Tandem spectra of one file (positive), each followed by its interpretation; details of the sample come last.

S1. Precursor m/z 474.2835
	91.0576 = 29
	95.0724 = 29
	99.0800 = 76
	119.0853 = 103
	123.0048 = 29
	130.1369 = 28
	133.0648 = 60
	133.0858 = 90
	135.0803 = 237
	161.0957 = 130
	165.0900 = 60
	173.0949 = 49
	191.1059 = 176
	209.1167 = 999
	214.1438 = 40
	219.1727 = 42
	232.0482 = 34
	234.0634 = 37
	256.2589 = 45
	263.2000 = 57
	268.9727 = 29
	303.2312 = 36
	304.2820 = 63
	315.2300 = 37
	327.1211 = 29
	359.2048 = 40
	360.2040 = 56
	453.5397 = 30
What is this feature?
Likely formula C27H36O6 ([M+NH4]+, ion C27H40NO6+). Likely class: Benzene and substituted derivatives. RT 13.2 min.
Peak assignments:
99.0800 C6H11O+
119.0853 C9H11+
133.0648 C9H9O+
135.0803 C9H11O+
161.0957 C11H13O+
165.0900 C10H13O2+
173.0949 C12H13O+
191.1059 C12H15O2+
209.1167 C12H17O3+
214.1438 C11H20NO3+
263.2000 C17H27O2+

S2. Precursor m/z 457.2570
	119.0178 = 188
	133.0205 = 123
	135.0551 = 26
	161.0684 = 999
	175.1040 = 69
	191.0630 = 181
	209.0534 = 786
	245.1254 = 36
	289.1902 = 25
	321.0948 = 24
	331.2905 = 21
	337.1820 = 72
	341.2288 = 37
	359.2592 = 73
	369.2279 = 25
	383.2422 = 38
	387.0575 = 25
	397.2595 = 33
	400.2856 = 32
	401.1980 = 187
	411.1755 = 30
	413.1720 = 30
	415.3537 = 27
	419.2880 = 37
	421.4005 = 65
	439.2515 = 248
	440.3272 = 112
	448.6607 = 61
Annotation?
Ion formula probably C27H37O6+. A better scan would help confirm this. Much of the strong signal is not assigned to this ion. RT 13.3 min.

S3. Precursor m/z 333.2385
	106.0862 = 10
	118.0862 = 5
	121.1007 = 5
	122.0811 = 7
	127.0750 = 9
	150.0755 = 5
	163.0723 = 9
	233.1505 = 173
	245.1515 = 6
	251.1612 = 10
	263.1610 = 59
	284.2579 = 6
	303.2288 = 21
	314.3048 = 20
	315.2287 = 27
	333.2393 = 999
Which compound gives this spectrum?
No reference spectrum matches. Formula candidates: C16H33N2O5+ 0.78; C19H34NaO3+ 0.09. Top candidate: [M+H]+ of C16H32N2O5. Under C16H33N2O5+: peaks explained: 315.2287 C16H31N2O4+, 303.2288 C15H31N2O4+, 263.1610 C11H23N2O5+, 251.1612 C10H23N2O5+, 233.1505 C10H21N2O4+, 127.0750 C7H11O2+, 122.0811 C4H12NO3+, 106.0862 C4H12NO2+. Losses from the precursor: H2O to 315.2287, CH2O to 303.2288. RT 13.4 min.

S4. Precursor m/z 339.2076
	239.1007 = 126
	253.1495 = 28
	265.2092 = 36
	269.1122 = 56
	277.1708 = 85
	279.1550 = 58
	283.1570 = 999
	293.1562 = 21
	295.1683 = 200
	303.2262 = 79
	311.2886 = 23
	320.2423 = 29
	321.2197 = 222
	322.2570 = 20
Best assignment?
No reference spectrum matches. Formula candidates: C21H27N2O2+ 0.12. RT 13.4 min.

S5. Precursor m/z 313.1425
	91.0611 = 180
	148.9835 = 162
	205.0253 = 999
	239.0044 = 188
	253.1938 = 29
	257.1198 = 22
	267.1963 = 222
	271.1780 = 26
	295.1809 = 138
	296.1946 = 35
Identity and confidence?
The ion is C19H21O4+. A better scan would help confirm this. Much of the strong signal is not assigned to this ion. RT 13.4 min.

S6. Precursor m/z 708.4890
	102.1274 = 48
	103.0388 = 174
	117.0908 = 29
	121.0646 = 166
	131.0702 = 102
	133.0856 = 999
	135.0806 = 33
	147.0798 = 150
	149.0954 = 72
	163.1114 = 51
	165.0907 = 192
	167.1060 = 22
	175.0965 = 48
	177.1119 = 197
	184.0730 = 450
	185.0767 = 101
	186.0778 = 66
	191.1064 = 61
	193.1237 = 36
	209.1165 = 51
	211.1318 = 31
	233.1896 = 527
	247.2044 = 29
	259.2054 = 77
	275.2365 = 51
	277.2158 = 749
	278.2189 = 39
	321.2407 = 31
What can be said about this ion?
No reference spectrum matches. Formula candidates: C36H70NO12+ 0.50. Low-mass fragments fit 131.0702 C6H11O3+, 103.0388 C4H7O3+. RT 13.6 min.

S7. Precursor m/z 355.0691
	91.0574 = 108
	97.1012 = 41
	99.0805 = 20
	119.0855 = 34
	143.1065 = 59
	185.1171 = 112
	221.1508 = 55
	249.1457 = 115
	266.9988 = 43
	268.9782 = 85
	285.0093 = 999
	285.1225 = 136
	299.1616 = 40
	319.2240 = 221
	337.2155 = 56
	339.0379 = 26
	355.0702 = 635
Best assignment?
Reads as siloxane background ion. RT 13.7 min.

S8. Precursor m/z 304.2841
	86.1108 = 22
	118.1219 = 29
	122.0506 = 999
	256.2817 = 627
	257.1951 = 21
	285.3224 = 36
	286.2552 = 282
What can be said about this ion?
The ion is C17H38NO3+. A better scan would help confirm this. Much of the strong signal is not assigned to this ion. RT 13.7 min.

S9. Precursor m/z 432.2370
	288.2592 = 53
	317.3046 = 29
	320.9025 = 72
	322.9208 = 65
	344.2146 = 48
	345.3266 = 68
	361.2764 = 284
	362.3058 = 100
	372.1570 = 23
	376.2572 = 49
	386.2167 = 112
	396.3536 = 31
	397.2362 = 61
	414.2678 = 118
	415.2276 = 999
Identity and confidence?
Ion formula probably C24H34NO6+. A better scan would help confirm this. Much of the strong signal is not assigned to this ion. RT 13.7 min.

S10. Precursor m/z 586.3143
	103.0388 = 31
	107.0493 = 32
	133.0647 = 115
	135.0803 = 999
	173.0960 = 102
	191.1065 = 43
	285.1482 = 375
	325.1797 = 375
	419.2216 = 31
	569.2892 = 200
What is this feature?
Tentatively CC(C)(c1ccc(O)cc1)c1ccc(OCC(O)COc2ccc(C(C)(C)c3ccc(OCC4CO4)cc3)cc2)cc1 or a related isomer (C36H40O6, [M+NH4]+). Likely class: Benzene and substituted derivatives. RT 13.8 min.
Possible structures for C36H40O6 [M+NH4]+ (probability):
CC(C)(c1ccc(O)cc1)c1ccc(OCC(O)COc2ccc(C(C)(C)c3ccc(OCC4CO4)cc3)cc2)cc1 0.22
CC1(C)c2ccc(cc2)OCC(O)COc2ccc(cc2)C(C)(C)c2ccc(cc2)OCC(O)COc2ccc1cc2 0.22
none of these 0.56
Peak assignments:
133.0647 C9H9O+
135.0803 C9H11O+
173.0960 C12H13O+
191.1065 C12H15O2+
285.1482 C18H21O3+
325.1797 C21H25O3+
569.2892 C36H41O6+ loss of NH3

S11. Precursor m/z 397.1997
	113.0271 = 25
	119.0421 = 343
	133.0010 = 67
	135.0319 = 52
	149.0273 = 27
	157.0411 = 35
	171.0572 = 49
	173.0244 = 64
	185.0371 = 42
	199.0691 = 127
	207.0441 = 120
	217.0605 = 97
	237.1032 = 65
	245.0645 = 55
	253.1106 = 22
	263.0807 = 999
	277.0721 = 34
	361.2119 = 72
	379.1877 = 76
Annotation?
The ion is C24H29O5+. A better scan would help confirm this. Much of the strong signal is not assigned to this ion. RT 13.9 min.

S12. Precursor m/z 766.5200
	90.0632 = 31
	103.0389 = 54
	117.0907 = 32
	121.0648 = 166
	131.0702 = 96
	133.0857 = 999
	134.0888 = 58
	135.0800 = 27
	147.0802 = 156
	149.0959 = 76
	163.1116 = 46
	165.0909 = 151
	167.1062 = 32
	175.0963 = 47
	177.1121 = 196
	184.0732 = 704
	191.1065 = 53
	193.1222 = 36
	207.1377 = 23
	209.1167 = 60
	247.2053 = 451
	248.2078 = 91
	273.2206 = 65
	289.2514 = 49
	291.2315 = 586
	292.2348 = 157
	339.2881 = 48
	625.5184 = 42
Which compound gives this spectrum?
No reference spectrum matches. No formula scored well. Low-mass fragments fit 131.0702 C6H11O3+, 121.0648 C8H9O+, 103.0389 C4H7O3+. RT 14.0 min.

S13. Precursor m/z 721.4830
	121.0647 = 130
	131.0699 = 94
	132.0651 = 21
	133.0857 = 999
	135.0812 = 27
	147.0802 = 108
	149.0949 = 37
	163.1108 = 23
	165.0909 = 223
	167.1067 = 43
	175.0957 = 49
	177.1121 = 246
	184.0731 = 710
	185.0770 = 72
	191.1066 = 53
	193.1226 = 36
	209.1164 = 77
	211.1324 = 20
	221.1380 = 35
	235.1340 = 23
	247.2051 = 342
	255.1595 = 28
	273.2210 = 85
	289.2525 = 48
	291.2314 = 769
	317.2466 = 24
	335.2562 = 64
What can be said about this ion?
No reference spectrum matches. Formula candidates: C48H65O5+ 0.13. Low-mass fragments fit 121.0647 C8H9O+. RT 14.1 min.

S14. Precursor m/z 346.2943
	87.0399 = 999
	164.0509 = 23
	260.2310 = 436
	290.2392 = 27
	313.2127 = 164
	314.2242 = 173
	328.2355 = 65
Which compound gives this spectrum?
Ion formula probably C19H40NO4+. A better scan would help confirm this. Much of the strong signal is not assigned to this ion. RT 14.2 min.

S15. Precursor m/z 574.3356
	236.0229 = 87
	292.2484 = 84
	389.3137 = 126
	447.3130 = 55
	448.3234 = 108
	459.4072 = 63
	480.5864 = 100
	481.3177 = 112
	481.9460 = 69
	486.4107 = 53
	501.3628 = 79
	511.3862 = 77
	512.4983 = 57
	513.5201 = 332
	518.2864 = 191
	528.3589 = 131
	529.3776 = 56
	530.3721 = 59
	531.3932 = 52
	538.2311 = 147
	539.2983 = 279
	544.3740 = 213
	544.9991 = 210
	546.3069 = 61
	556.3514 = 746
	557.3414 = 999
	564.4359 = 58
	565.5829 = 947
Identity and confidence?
Ion formula probably C32H48NO8+. This ion alone may not settle the call. Much of the strong signal is not assigned to this ion. RT 14.2 min.

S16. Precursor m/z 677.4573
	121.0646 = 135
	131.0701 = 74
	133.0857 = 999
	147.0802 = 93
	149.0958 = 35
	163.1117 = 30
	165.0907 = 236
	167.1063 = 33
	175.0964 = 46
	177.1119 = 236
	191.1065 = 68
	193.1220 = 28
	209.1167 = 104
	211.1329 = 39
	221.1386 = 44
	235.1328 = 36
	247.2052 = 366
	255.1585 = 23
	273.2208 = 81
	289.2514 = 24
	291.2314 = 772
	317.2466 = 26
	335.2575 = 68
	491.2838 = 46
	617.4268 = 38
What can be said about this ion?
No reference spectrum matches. Formula candidates: C34H65N2O11+ 0.17; C37H66NaO9+ 0.13; C39H65O9+ 0.08. RT 14.3 min.

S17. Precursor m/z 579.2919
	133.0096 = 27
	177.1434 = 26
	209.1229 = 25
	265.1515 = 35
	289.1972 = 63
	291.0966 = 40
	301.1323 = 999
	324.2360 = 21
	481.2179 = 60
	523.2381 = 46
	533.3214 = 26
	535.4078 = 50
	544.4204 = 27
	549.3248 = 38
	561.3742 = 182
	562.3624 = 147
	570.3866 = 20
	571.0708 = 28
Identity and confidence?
Ion formula probably C32H44NaO8+. A better scan would help confirm this. Much of the strong signal is not assigned to this ion. RT 14.3 min.

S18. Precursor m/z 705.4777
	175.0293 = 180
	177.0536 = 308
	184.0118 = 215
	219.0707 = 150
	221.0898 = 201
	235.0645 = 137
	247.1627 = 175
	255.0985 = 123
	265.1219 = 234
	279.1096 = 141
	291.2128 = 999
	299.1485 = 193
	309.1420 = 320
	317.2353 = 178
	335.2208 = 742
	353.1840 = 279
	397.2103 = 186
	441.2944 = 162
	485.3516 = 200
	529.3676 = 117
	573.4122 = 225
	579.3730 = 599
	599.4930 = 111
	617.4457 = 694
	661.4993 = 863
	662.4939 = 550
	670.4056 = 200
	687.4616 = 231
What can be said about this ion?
Ion formula probably C37H69O12+. A better scan would help confirm this. RT 14.4 min.

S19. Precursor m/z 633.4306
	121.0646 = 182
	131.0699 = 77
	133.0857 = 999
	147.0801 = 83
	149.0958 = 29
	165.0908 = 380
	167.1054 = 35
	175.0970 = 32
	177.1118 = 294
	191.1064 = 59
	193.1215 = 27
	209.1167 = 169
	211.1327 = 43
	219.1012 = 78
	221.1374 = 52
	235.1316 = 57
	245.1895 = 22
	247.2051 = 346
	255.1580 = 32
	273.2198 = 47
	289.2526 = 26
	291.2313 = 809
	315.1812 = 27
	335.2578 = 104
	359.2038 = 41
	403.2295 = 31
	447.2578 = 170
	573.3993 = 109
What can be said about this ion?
Ion formula probably C32H61N2O10+. RT 14.4 min.
Possible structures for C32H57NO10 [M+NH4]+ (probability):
CCCCCCCCCc1ccc(OCCOCCOCCOCCOCCOCCOCCOCCOC(N)=O)cc1 (in silico) 0.18
none of these 0.82
Peak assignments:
121.0646 C8H9O+
131.0699 C6H11O3+
133.0857 C6H13O3+
147.0801 C10H11O+
165.0908 C10H13O2+
177.1118 C8H17O4+
191.1064 C12H15O2+
209.1167 C12H17O3+
211.1327 C12H19O3+
219.1012 C13H15O3+
221.1374 C10H21O5+
235.1316 C14H19O3+
247.2051 C17H27O+
273.2198 C19H29O+
291.2313 C19H31O2+
335.2578 C21H35O3+
359.2038 C13H31N2O9+
447.2578 C22H39O9+
573.3993 C31H57O9+ loss of CH4N2O

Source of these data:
Sample origin: Homo sapiens
Mass spectrometer: LTQ Orbitrap Velos
Preparation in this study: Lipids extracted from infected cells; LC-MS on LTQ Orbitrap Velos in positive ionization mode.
Treatment: icSARS-CoV infection
Time: 36 h post-infection
Method: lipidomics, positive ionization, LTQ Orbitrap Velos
Material: cells
Dose: MOI 5
Strain: 2B4
Project: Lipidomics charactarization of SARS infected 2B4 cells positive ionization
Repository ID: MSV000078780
